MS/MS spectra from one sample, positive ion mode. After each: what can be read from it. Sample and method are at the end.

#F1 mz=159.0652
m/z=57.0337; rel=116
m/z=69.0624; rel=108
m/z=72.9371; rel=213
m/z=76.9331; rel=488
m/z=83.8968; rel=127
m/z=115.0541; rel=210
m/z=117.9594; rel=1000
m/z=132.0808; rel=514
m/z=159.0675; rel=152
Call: Tentative composition C7H11O4+. A better scan would help confirm this. Some main peaks are unassigned, so the spectrum may be mixed. Elutes at 2.2 min.

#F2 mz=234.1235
m/z=66.8801; rel=52
m/z=82.9659; rel=46
m/z=122.1395; rel=54
m/z=168.2056; rel=52
m/z=216.1133; rel=483; label=C12H14N3O+
m/z=234.1237; rel=1000; label=C12H16N3O2+ precursor
Call: C12H16N3O2+; most likely C12H15N3O2 as [M+H]+. No structure assigned. Elutes at 2.3 min.

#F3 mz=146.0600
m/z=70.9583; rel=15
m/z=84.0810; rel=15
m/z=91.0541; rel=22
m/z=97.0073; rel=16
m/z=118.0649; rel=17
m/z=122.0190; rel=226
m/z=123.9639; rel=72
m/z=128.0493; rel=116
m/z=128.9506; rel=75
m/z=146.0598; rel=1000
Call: The ion is C9H8NO+. Elutes at 2.3 min.

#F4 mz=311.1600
m/z=55.0547; rel=38; label=C4H7+
m/z=101.0599; rel=43; label=C5H9O2+
m/z=193.0974; rel=44; label=C10H13N2O2+
m/z=211.1081; rel=238; label=C10H15N2O3+
m/z=244.2833; rel=34
m/z=311.1603; rel=1000; label=C15H23N2O5+ precursor
Call: C15H23N2O5+; most likely C15H22N2O5 as [M+H]+. No structure assigned. A better scan would help confirm this. Elutes at 2.3 min.

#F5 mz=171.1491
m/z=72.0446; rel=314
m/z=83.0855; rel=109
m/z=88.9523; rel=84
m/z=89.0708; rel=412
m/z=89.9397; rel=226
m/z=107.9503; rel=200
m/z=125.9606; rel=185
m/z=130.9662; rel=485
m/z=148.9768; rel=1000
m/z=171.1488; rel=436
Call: Tentative composition C9H19N2O+. Some main peaks are unassigned, so the spectrum may be mixed. Elutes at 2.3 min.

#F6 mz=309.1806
m/z=55.0547; rel=38; label=C4H7+
m/z=58.0399; rel=14
m/z=83.0491; rel=32; label=C5H7O+
m/z=101.0596; rel=96; label=C5H9O2+
m/z=108.9045; rel=18
m/z=163.0032; rel=22
m/z=206.1657; rel=17
m/z=209.1282; rel=390; label=C11H17N2O2+
m/z=281.8990; rel=20
m/z=309.1804; rel=1000; label=C16H25N2O4+ precursor
Call: Tentative composition C16H25N2O4+. Elutes at 2.3 min.

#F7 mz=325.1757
m/z=55.0546; rel=32; label=C4H7+
m/z=83.0492; rel=9; label=C5H7O+
m/z=101.0598; rel=59; label=C5H9O2+
m/z=119.1165; rel=6
m/z=126.0548; rel=9; label=C6H8NO2+
m/z=207.1125; rel=108; label=C11H15N2O2+
m/z=225.1232; rel=109; label=C11H17N2O3+
m/z=305.8581; rel=6
m/z=307.1641; rel=62; label=C16H23N2O4+
m/z=325.1751; rel=1000; label=C16H25N2O5+ precursor
Call: Tentative composition C16H25N2O5+. A better scan would help confirm this. Elutes at 2.4 min.

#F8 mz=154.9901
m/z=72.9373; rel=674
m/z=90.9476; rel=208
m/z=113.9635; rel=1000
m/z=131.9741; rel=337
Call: Likely inorganic or metal-containing ion. Elutes at 2.4 min.

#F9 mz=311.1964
m/z=58.0785; rel=19
m/z=98.9553; rel=28
m/z=127.0329; rel=24
m/z=146.0621; rel=25
m/z=207.1111; rel=31
m/z=211.1437; rel=108; label=C11H19N2O2+
m/z=225.1227; rel=35; label=C11H17N2O3+
m/z=242.0363; rel=26
m/z=311.1962; rel=1000; label=C16H27N2O4+ precursor
Call: Tentative composition C16H27N2O4+. Elutes at 2.4 min.

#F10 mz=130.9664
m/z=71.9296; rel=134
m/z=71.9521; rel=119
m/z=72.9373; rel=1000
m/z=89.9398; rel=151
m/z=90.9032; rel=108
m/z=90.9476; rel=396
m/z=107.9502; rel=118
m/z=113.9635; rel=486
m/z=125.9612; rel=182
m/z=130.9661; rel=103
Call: Likely inorganic or metal-containing ion. Elutes at 2.5 min.

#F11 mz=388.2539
m/z=87.0442; rel=38
m/z=89.0596; rel=1000; label=C4H9O2+ (piece *CCOCCO)
m/z=133.0857; rel=519; label=C6H13O3+ (piece *CCOCCOCCO)
m/z=177.1117; rel=69; label=C8H17O4+ (piece *CCOCCOCCOCCO)
m/z=277.9384; rel=34
m/z=371.2282; rel=152; label=C16H35O9+
Call: [M+NH4]+ of C16H34O9, probably Octaethylene glycol, OCCOCCOCCOCCOCCOCCOCCOCCO. Likely class: Organooxygen compounds. Elutes at 2.5 min.
Ranked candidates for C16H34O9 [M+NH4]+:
  Octaethylene glycol, OCCOCCOCCOCCOCCOCCOCCOCCO: 80%
  something else: 20%

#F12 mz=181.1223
m/z=56.9652; rel=241
m/z=97.9911; rel=89
m/z=107.0856; rel=90; label=C8H11+
m/z=116.0018; rel=56
m/z=116.9719; rel=425
m/z=121.1011; rel=1000; label=C9H13+
m/z=135.1168; rel=98; label=C10H15+
m/z=140.0677; rel=61
m/z=140.9517; rel=60
m/z=181.1220; rel=56; label=C11H17O2+ precursor
Call: C11H17O2+; most likely C11H16O2 as [M+H]+. No structure assigned. Elutes at 2.6 min.
Ranked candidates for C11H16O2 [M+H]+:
  Dihydroactinidiolide, CC1(C)CCCC2(C)OC(=O)C=C12: 30%
  5,6,7a-trimethyl-3,3a,4,7-tetrahydro-1-benzofuran-2-one, CC1=C(C)CC2(C)OC(=O)CC2C1: 8%
  O=C1CC2CCCC3CCCC32O1: 5%
  6,6,8-trimethyl-2-oxabicyclo[3.3.1]non-7-en-3-one, CC1=CC(C)(C)C2CC(=O)OC1C2: 4%
  7-oxatricyclo[4.3.3.01,6]dodecan-8-one, O=C1CC23CCCCC2(CCC3)O1: 3%
  something else: 50%

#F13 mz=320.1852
m/z=59.0498; rel=51; label=C3H7O+
m/z=86.0964; rel=53; label=C5H12N+
m/z=142.9462; rel=66
m/z=182.1175; rel=232; label=C10H16NO2+
m/z=220.1338; rel=125; label=C13H18NO2+
m/z=320.1853; rel=1000; label=C18H26NO4+ precursor
Call: C18H26NO4+; most likely C18H25NO4 as [M+H]+. No structure assigned. Elutes at 2.6 min.
Ranked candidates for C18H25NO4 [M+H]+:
  Cc1ccc(CC2(C(=O)O)CCCN2C(=O)OC(C)(C)C)cc1: 12%
  COC(=O)C1CCC(Cc2ccccc2)N1C(=O)OC(C)(C)C: 4%
  something else: 84%

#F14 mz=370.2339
m/z=67.9784; rel=44
m/z=88.8736; rel=55
m/z=95.0605; rel=66; label=C5H7N2+
m/z=110.0708; rel=538; label=C5H8N3+
m/z=112.0875; rel=79; label=C5H10N3+
m/z=156.0770; rel=132; label=C6H10N3O2+
m/z=324.2273; rel=281; label=C17H30N3O3+
m/z=337.9690; rel=66
m/z=370.2320; rel=1000; label=C18H32N3O5+ precursor
Call: Tentative composition C18H32N3O5+. Likely class: Carboxylic acids and derivatives. Elutes at 2.6 min.

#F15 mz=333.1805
m/z=76.0145; rel=34
m/z=176.1791; rel=40
m/z=233.1286; rel=244; label=C13H17N2O2+
m/z=333.1804; rel=1000; label=C18H25N2O4+ precursor
Call: C18H25N2O4+; most likely C18H24N2O4 as [M+H]+. No structure assigned. Elutes at 2.6 min.

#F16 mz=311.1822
m/z=73.0547; rel=51
m/z=293.1717; rel=107; label=C15H26NaO4+
m/z=311.1836; rel=1000; label=C15H28NaO5+ precursor
Call: Tentative composition C15H28NaO5+. A better scan would help confirm this. Elutes at 2.6 min.

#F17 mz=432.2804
m/z=87.0441; rel=52; label=C4H7O2+
m/z=89.0596; rel=1000; label=C4H9O2+ (piece *CCOCCO)
m/z=133.0858; rel=565; label=C6H13O3+ (piece *CCOCCOCCO)
m/z=177.1123; rel=119; label=C8H17O4+ (piece *CCOCCOCCOCCO)
m/z=415.2526; rel=71; label=C18H39O10+
Call: [M+NH4]+ of C18H38O10, probably Nonaethylene glycol, OCCOCCOCCOCCOCCOCCOCCOCCOCCO. Likely class: Organooxygen compounds. Elutes at 2.6 min.
Ranked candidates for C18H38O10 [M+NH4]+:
  Nonaethylene glycol, OCCOCCOCCOCCOCCOCCOCCOCCOCCO: 88%
  something else: 12%

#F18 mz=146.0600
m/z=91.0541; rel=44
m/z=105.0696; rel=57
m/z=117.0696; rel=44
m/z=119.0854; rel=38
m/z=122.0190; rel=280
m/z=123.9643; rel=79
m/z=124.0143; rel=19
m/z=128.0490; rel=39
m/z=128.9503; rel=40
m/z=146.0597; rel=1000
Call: The ion is C9H8NO+. Elutes at 2.6 min.

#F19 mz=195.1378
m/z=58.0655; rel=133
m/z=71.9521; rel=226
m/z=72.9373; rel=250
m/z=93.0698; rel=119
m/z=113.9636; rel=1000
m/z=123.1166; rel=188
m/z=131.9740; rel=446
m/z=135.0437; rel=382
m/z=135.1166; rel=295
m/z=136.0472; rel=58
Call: C12H19O2+; most likely C12H18O2 as [M+H]+. No structure assigned. Some main peaks are unassigned, so the spectrum may be mixed. Elutes at 2.7 min.

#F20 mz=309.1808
m/z=86.0963; rel=260; label=C5H12N+
m/z=88.9361; rel=65
m/z=96.0441; rel=684; label=C5H6NO+
m/z=130.0861; rel=81; label=C6H12NO2+
m/z=134.0792; rel=52
m/z=187.1887; rel=63
m/z=244.7209; rel=60
m/z=279.8861; rel=66
m/z=287.1147; rel=80
m/z=309.1808; rel=1000; label=C16H25N2O4+ precursor
Call: Tentative composition C16H25N2O4+. A better scan would help confirm this. Elutes at 2.7 min.

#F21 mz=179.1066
m/z=56.9653; rel=86
m/z=91.0541; rel=200; label=C7H7+
m/z=97.9914; rel=56
m/z=105.0698; rel=67; label=C8H9+
m/z=119.0854; rel=1000; label=C9H11+
m/z=120.0886; rel=59
m/z=133.1010; rel=304; label=C10H13+
m/z=137.0958; rel=154; label=C9H13O+
m/z=161.0959; rel=144; label=C11H13O+
m/z=179.1063; rel=255; label=C11H15O2+ precursor
Call: C11H15O2+; most likely C11H14O2 as [M+H]+. No structure assigned. Elutes at 2.7 min.

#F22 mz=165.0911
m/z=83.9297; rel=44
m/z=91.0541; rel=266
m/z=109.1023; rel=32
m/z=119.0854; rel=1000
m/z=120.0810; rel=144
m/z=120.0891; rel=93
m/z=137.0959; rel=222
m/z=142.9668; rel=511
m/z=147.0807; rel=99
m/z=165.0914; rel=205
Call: Precursor loses CO to 137.0959, CH2O2 to 119.0854. By mass alone: 137.0959 C9H13O+, 120.0810 C8H10N+, 119.0854 C9H11+, 91.0541 C7H7+. No confident formula. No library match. Elutes at 2.7 min.

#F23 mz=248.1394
m/z=107.8918; rel=34
m/z=110.1020; rel=33
m/z=114.9004; rel=41
m/z=148.0865; rel=72; label=C8H10N3+
m/z=148.1117; rel=76; label=C10H14N+
m/z=185.1082; rel=52
m/z=212.1188; rel=155; label=C13H14N3+
m/z=230.1286; rel=900; label=C13H16N3O+
m/z=231.1315; rel=60
m/z=248.1393; rel=1000; label=C13H18N3O2+ precursor
Call: C13H18N3O2+; most likely C13H17N3O2 as [M+H]+. No structure assigned. Elutes at 2.8 min.
Ranked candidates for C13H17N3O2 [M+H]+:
  OC12ONC(c3ccccn3)C1N1CCC2CC1: 6%
  5-[(3-cyano-4,6-dimethyl-2-pyridinyl)amino]pentanoic acid, Cc1cc(C)c(C#N)c(NCCCCC(=O)O)n1: 4%
  something else: 90%

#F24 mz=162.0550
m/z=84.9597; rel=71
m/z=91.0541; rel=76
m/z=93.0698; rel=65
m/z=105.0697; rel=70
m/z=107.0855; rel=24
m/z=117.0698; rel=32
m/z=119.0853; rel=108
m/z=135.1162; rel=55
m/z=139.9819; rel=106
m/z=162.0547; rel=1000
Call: Tentative composition C9H8NO2+. A better scan would help confirm this. Elutes at 2.8 min.

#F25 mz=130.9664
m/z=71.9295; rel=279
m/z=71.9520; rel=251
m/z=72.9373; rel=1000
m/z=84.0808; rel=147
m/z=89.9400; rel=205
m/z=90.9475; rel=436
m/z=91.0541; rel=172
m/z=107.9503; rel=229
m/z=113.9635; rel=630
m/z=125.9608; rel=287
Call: Likely inorganic or metal-containing ion. Elutes at 2.8 min.

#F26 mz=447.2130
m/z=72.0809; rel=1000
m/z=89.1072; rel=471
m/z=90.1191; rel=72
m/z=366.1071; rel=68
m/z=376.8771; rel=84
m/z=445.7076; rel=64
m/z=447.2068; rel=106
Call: By mass alone: 89.1072 C4H13N2+, 72.0809 C4H10N+. Candidate ion formulas, none certain: C23H31N2O7+, score 0.11. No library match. Elutes at 2.8 min.

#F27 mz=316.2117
m/z=84.0809; rel=240; label=C5H10N+
m/z=85.0338; rel=52
m/z=101.0597; rel=41; label=C5H9O2+
m/z=112.0757; rel=221; label=C6H10NO+
m/z=130.0862; rel=1000; label=C6H12NO2+
m/z=286.9070; rel=50
m/z=316.2107; rel=397; label=C16H30NO5+ precursor
Call: C16H30NO5+; most likely C16H29NO5 as [M+H]+. No structure assigned. Elutes at 2.8 min.

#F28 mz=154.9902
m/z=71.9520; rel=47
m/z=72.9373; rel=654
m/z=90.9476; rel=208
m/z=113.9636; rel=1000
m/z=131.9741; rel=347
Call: Likely inorganic or metal-containing ion. Elutes at 2.9 min.

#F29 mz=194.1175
m/z=58.0655; rel=163; label=C3H8N+
m/z=71.9520; rel=241
m/z=107.0489; rel=22
m/z=111.9681; rel=90
m/z=112.9665; rel=28
m/z=112.9785; rel=66
m/z=130.9888; rel=77
m/z=135.0438; rel=655; label=C8H7O2+
m/z=171.0314; rel=88
m/z=194.1172; rel=1000; label=C11H16NO2+ precursor
Call: C11H16NO2+; most likely C11H16NO2 as [M]+. No structure assigned. Elutes at 2.9 min.
Ranked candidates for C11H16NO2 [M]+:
  (4-carboxyphenyl)methyl-trimethylazanium, C[N+](C)(C)Cc1ccc(C(=O)O)cc1: 48%
  (3-carboxyphenyl)methyl-trimethylazanium, C[N+](C)(C)Cc1cccc(C(=O)O)c1: 3%
  something else: 49%

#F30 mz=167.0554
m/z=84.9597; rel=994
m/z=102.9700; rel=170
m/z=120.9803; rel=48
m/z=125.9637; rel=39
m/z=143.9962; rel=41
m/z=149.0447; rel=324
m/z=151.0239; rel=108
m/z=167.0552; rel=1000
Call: Tentative composition C6H7N4O2+. A better scan would help confirm this. Elutes at 2.9 min.

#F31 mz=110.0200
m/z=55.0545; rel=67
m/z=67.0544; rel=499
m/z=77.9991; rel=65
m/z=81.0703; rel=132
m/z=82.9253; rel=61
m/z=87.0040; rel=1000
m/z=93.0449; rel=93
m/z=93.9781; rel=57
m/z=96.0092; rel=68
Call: Probably not a sample metabolite as such: magnesium adduct ion, MgC2H4N3O+. A better scan would help confirm this. Elutes at 2.9 min.

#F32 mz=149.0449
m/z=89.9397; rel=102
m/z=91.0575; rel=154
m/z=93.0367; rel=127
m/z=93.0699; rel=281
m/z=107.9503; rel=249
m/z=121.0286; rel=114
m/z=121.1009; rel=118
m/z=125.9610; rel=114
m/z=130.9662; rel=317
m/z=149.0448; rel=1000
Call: No confident formula. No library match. Elutes at 2.9 min.

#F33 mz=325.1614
m/z=126.0907; rel=80
m/z=143.9990; rel=66
m/z=263.1612; rel=1000; label=C14H24NaO3+
m/z=307.1513; rel=254; label=C15H24NaO5+
m/z=325.1619; rel=286; label=C15H26NaO6+ precursor
Call: The ion is C15H26NaO6+. A better scan would help confirm this. Elutes at 2.9 min.

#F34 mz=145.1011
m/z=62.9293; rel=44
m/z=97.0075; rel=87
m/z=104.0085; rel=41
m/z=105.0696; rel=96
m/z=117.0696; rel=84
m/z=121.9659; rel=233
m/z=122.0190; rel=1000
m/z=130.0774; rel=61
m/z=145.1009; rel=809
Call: The ion is C11H13+. Possibly formed in the source. Some main peaks are unassigned, so the spectrum may be mixed. Elutes at 3.0 min.

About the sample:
Organism: Rattus
Acquired on: Q Exactive
Preparation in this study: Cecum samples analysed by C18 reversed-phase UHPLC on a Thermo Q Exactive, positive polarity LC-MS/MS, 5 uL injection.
Material: cecum
Method: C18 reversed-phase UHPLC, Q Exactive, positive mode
Dataset: SEED - Rat Cecum
Accession: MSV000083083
